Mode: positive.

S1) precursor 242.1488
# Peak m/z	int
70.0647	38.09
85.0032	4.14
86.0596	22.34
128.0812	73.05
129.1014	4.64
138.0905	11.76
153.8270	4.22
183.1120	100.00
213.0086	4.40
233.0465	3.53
Ion formula probably C11H20N3O3+. Likely class: Carboxylic acids and derivatives. Estimated probability 0.81. The spectrum may be mixed. RT 8.4 min. Energy setting: 35.
Assigned peaks: 183.1120: C9H15N2O2+ loss of C2H5NO; 138.0905: C8H12NO+ loss of C3H8N2O2; 129.1014: C6H13N2O+ loss of C5H7NO2; 128.0812: C5H10N3O+ loss of C6H10O2; 86.0596: C4H8NO+ loss of C7H12N2O2; 85.0032: C2HN2O2+ loss of C9H19NO; 70.0647: C4H8N+ loss of C7H12N2O3

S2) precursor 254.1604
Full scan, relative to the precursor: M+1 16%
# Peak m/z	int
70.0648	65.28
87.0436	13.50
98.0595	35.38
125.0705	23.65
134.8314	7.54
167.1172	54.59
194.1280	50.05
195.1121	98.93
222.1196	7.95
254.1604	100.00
Tentatively Verpacamide A, NC(N)=NCCCC1NC(=O)C2CCCN2C1=O or a related isomer (C11H19N5O2, [M+H]+). Estimated probability 0.66. RT 8.4 min. Energy setting: 35.
Candidates for C11H19N5O2 [M+H]+, with the chance of each: 66% Verpacamide A, NC(N)=NCCCC1NC(=O)C2CCCN2C1=O; 34% something else
Assigned peaks: 254.1604: C11H20N5O2+ precursor; 195.1121: C10H15N2O2+ loss of CH5N3; 194.1280: C10H16N3O+ loss of CH4N2O; 167.1172: C9H15N2O+ loss of C2H5N3O; 125.0705: C6H9N2O+ loss of C5H11N3O; 98.0595: C5H8NO+ loss of C6H12N4O; 87.0436: C4H7O2+ loss of C7H13N5; 70.0648: C4H8N+ loss of C7H12N4O2

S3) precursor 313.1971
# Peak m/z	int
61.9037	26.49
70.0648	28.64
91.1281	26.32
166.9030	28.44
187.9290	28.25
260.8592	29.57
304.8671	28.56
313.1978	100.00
Ion formula probably C13H25N6O3+. A better scan would help confirm this. Some main peaks are unassigned, so the spectrum may be mixed. RT 8.4 min. Energy setting: 35.

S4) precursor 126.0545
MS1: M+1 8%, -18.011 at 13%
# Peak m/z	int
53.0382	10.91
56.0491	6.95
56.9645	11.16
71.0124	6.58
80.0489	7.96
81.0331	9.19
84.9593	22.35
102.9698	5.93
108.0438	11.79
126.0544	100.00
Likely formula C6H7NO2 ([M+H]+, ion C6H8NO2+). Estimated probability 0.79. RT 8.4 min. Energy setting: 35.
Candidates for C6H7NO2 [M+H]+, with the chance of each: 9% 7-methyl-4H-1,4-oxazepin-5-one, CC1=CC(=O)NC=CO1; 6% 2-methyl-4H-1,4-oxazepin-5-one, CC1=CNC(=O)C=CO1; 4% Cc1occc(=O)c1N (in silico); 3% 2-methyl-1,4-oxazepin-6-ol, CC1=CN=CC(O)=CO1; 3% Cc1c(N)occc1=O (in silico); 75% something else
Assigned peaks: 126.0544: C6H8NO2+ precursor; 108.0438: C6H6NO+ loss of H2O; 81.0331: C5H5O+ loss of CH3NO; 80.0489: C5H6N+ loss of CH2O2; 71.0124: C3H3O2+ loss of C3H5N; 56.0491: C3H6N+ loss of C3H2O2; 53.0382: C4H5+ loss of C2H3NO2

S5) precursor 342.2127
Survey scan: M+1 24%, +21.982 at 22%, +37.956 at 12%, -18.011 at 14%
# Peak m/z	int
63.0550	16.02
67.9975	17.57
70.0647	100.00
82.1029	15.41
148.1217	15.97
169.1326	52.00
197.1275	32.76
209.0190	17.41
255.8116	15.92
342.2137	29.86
Likely formula C15H27N5O4 ([M+H]+, ion C15H28N5O4+). A better scan would help confirm this. Estimated probability 0.91. RT 8.4 min. Energy setting: 35.
Assigned peaks: 342.2137: C15H28N5O4+ precursor; 197.1275: C10H17N2O2+ loss of C5H11N3O2; 169.1326: C9H17N2O+ loss of C6H11N3O3; 70.0647: C4H8N+

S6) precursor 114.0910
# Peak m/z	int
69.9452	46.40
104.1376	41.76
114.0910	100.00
Composition C6H12NO+; not identified further. A better scan would help confirm this. The spectrum may be mixed. RT 8.4 min. Energy setting: 35.

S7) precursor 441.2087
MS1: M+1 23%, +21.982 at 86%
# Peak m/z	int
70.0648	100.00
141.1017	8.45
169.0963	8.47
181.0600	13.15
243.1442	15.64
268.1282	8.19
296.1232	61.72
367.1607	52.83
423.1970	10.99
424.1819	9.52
Ion formula probably C18H29N6O7+. Another ion of the same compound would help confirm this. Estimated probability 0.53. RT 8.4 min. Energy setting: 35.
Assigned peaks: 424.1819: C18H26N5O7+ loss of NH3; 423.1970: C18H27N6O6+ loss of H2O; 296.1232: C13H18N3O5+ loss of C5H11N3O2; 268.1282: C12H18N3O4+ loss of C6H11N3O3; 243.1442: C10H19N4O3+ loss of C8H10N2O4; 181.0600: C8H9N2O3+; 169.0963: C8H13N2O2+; 141.1017: C7H13N2O+; 70.0648: C4H8N+

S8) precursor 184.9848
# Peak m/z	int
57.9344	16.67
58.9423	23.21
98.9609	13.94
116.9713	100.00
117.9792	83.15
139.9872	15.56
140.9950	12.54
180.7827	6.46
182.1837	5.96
Likely inorganic or metal-containing ion. Estimated probability 0.80. RT 8.4 min. Energy setting: 35.

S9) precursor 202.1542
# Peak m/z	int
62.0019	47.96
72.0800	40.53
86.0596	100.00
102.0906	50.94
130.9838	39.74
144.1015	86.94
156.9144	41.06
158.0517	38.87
Ion formula probably C9H20N3O2+. Likely class: Carboxylic acids and derivatives. Estimated probability 0.71. The spectrum may be mixed. RT 8.4 min. Energy setting: 35.
Candidates for C9H19N3O2 [M+H]+, with the chance of each: 18% N-[3-[3-formamidopropyl(methyl)amino]propyl]formamide, CN(CCCNC=O)CCCNC=O; 82% something else
Assigned peaks: 144.1015: C7H14NO2+ loss of C2H6N2; 102.0906: C5H12NO+ loss of C4H8N2O; 86.0596: C4H8NO+ loss of C5H12N2O; 72.0800: C4H10N+ loss of C5H10N2O2; 62.0019: C4N+ loss of C5H20N2O2

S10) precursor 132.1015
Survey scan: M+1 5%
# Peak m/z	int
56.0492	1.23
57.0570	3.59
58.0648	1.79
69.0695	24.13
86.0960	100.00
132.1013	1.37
[M+H]+ of C6H13NO2; probably Isoleucine, CCC(C)C(N)C(=O)O or a near isomer. Estimated probability 0.83. RT 8.4 min. Energy setting: 35.
Candidates for C6H13NO2 [M+H]+, with the chance of each: 83% Isoleucine, CCC(C)C(N)C(=O)O; 17% something else
Assigned peaks: 132.1013: C6H14NO2+ precursor; 86.0960: C5H12N+ loss of CH2O2; 69.0695: C5H9+ loss of CH5NO2

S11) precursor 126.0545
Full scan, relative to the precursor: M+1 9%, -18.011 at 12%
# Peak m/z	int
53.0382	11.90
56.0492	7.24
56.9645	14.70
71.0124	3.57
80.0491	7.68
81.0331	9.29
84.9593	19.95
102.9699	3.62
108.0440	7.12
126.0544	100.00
Likely formula C6H7NO2 ([M+H]+, ion C6H8NO2+). Estimated probability 0.79. RT 8.4 min. Energy setting: 35.
Candidates for C6H7NO2 [M+H]+, with the chance of each: 9% 7-methyl-4H-1,4-oxazepin-5-one, CC1=CC(=O)NC=CO1; 6% 2-methyl-4H-1,4-oxazepin-5-one, CC1=CNC(=O)C=CO1; 4% Cc1occc(=O)c1N (in silico); 3% 2-methyl-1,4-oxazepin-6-ol, CC1=CN=CC(O)=CO1; 3% Cc1c(N)occc1=O (in silico); 75% something else
Assigned peaks: 126.0544: C6H8NO2+ precursor; 108.0440: C6H6NO+ loss of H2O; 81.0331: C5H5O+ loss of CH3NO; 80.0491: C5H6N+ loss of CH2O2; 71.0124: C3H3O2+ loss of C3H5N; 56.0492: C3H6N+ loss of C3H2O2; 53.0382: C4H5+ loss of C2H3NO2

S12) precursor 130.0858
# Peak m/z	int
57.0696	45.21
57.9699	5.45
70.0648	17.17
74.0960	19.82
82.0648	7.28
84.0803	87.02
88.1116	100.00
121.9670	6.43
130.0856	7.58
Likely formula C6H11NO2 ([M+H]+, ion C6H12NO2+). A better scan would help confirm this. Estimated probability 0.82. The spectrum may be mixed. RT 8.5 min. Energy setting: 35.
Candidates for C6H11NO2 [M+H]+, with the chance of each: 12% N-Methyl-L-proline, CN1CCCC1C(=O)O; 88% something else
Assigned peaks: 130.0856: C6H12NO2+ precursor; 84.0803: C5H10N+ loss of CH2O2; 82.0648: C5H8N+ loss of CH4O2; 74.0960: C4H12N+ loss of C2O2; 70.0648: C4H8N+ loss of C2H4O2; 57.0696: C4H9+ loss of C2H3NO2

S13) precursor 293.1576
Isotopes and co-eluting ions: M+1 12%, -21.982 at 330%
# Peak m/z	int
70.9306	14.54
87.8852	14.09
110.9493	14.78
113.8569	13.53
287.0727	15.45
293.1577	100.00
Composition C12H22N4NaO3+; not identified further. Another ion of the same compound would help confirm this. RT 8.5 min. Energy setting: 35.

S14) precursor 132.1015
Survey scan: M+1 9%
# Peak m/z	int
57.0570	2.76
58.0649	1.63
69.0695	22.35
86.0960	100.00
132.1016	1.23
[M+H]+ of C6H13NO2; probably Isoleucine, CCC(C)C(N)C(=O)O or a near isomer. Likely class: Carboxylic acids and derivatives. Estimated probability 0.83. RT 8.5 min. Energy setting: 35.
Candidates for C6H13NO2 [M+H]+, with the chance of each: 83% Isoleucine, CCC(C)C(N)C(=O)O; 17% something else
Assigned peaks: 132.1016: C6H14NO2+ precursor; 86.0960: C5H12N+ loss of CH2O2; 69.0695: C5H9+ loss of CH5NO2

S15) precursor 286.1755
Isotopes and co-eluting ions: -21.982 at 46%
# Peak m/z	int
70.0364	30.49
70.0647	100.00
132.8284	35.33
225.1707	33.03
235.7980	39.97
Composition C13H24N3O4+; not identified further. A better scan would help confirm this. RT 8.5 min. Energy setting: 35.

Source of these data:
Organism: Homo sapiens
MS platform: Obitrap ID-X Tribrid
Time: 2-10 days (fresh, pre-placement)
Material: tibial bone
Clinical group: deceased body donor
Method: HILIC, positive ESI, metabolomics
Decomposition stage: Fresh
Dataset: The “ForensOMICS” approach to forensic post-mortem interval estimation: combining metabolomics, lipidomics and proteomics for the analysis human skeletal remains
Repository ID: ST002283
